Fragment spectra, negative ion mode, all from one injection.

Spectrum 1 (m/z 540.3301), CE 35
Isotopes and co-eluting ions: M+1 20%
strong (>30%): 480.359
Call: Ion formula probably C25H51NO9P-. This scan alone may not settle the call. Observed at 93.9 min.

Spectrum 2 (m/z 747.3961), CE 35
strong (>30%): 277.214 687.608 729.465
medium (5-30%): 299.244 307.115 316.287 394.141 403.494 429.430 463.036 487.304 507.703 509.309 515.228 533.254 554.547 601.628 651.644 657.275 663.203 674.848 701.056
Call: Ion formula probably C38H60NaO13-. This ion alone may not settle the call. Much of the strong signal is not assigned to this ion. The spectrum may be mixed. Observed at 94.6 min.

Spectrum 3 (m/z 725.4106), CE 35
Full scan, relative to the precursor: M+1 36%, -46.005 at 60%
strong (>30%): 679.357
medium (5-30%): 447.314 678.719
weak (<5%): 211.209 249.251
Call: Ion formula probably C38H61O13-. This scan alone may not settle the call. Much of the strong signal is not assigned to this ion. Observed at 94.8 min.

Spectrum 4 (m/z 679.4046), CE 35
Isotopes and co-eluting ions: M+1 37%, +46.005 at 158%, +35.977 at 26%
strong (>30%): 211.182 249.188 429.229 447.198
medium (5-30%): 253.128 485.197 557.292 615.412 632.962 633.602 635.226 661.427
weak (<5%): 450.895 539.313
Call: Ion formula probably C37H59O11-. This ion alone may not settle the call. Observed at 94.9 min.

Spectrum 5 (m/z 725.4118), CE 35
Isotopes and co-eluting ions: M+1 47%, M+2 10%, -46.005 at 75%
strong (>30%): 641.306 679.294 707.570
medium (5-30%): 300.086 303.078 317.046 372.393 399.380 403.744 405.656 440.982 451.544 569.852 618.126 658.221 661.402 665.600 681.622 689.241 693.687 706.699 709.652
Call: Ion formula probably C38H61O13-. Much of the strong signal is not assigned to this ion. Observed at 95.4 min.

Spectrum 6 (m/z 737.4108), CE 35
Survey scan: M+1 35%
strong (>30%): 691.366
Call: Ion formula probably C39H61O13-. This ion alone may not settle the call. Observed at 95.5 min.

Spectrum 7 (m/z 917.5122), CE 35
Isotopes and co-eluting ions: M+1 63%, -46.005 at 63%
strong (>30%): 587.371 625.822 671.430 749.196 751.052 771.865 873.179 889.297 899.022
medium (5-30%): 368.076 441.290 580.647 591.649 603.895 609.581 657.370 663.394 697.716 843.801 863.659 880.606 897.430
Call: Ion formula probably C46H77O18-. This scan alone may not settle the call. Much of the strong signal is not assigned to this ion. Observed at 95.7 min.

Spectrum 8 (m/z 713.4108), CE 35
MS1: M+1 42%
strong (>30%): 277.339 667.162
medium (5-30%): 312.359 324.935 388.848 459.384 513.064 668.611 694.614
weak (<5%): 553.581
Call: Ion formula probably C37H61O13-. Much of the strong signal is not assigned to this ion. Observed at 95.8 min.

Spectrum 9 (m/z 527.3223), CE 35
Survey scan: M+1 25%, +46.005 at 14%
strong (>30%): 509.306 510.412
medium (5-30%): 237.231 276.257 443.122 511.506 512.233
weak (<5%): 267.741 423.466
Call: Ion formula probably C28H47O9-. Observed at 96.1 min.

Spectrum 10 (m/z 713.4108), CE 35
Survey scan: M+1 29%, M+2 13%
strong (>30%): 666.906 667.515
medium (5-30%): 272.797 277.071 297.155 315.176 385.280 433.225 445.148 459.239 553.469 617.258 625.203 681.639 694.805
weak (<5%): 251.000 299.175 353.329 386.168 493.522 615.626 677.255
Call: Ion formula probably C37H61O13-. This scan alone may not settle the call. Much of the strong signal is not assigned to this ion. Observed at 96.3 min.

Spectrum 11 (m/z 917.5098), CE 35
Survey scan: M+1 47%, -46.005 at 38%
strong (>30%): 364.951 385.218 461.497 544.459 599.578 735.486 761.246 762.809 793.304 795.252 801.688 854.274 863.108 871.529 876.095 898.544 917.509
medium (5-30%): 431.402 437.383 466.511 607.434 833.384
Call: Ion formula probably C46H77O18-. This scan alone may not settle the call. Much of the strong signal is not assigned to this ion. Observed at 96.3 min.

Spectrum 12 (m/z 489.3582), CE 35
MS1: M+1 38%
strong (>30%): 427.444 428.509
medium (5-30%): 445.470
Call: Ion formula probably C30H49O5-. Much of the strong signal is not assigned to this ion. Observed at 96.6 min.

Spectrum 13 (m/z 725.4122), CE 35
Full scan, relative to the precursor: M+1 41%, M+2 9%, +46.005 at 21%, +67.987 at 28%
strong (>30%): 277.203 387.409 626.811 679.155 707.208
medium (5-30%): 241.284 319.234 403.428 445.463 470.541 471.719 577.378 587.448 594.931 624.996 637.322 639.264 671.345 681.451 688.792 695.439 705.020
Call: Ion formula probably C38H61O13-. Much of the strong signal is not assigned to this ion. Observed at 96.8 min.

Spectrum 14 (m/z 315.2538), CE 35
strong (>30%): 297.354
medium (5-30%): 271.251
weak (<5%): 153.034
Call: Ion formula probably C18H35O4-. Much of the strong signal is not assigned to this ion. Observed at 97.3 min.

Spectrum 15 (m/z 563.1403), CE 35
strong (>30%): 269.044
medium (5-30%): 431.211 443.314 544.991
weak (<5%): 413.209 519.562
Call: C26H27O14-; most likely C26H28O14 as [M-H]-. No structure assigned. Confidence 0.79. The spectrum may be mixed. Observed at 97.4 min.
Candidates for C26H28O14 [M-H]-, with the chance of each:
- 24% Apiin, O=c1cc(-c2ccc(O)cc2)oc2cc(OC3OC(CO)C(O)C(O)C3OC3OCC(O)(CO)C3O)cc(O)c12
- 5% O=c1cc(-c2ccc(O)cc2)oc2cc(OC3OC(CO)C(OC4OCC(O)(CO)C4O)C(O)C3O)cc(O)c12
- 4% O=c1cc(-c2ccc(OC3OC(CO)C(OC4OC(CO)C(O)C4O)C(O)C3O)cc2)oc2cc(O)cc(O)c12
- 3% O=c1c(-c2ccc(O)cc2)coc2cc(OC3OC(COC4OCC(O)C(O)C4O)C(O)C(O)C3O)cc(O)c12
- 3% lucidin 3-O-beta-primveroside, O=C1c2ccccc2C(=O)c2c1cc(OC1OC(COC3OCC(O)C(O)C3O)C(O)C(O)C1O)c(CO)c2O
- 61% none of these
Peaks:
- m/z 269.044 C15H9O5-

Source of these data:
Listed for the study as a whole: Petroselinum crispum, blank sample
Mass spectrometer: LTQ-FT (Thermo Fisher Scientific)
Run details: organism: Petroselinum crispum; treatment: cultivation shelf grown; cultivar: Paramount
Data set: LC-MS analysis of parsley
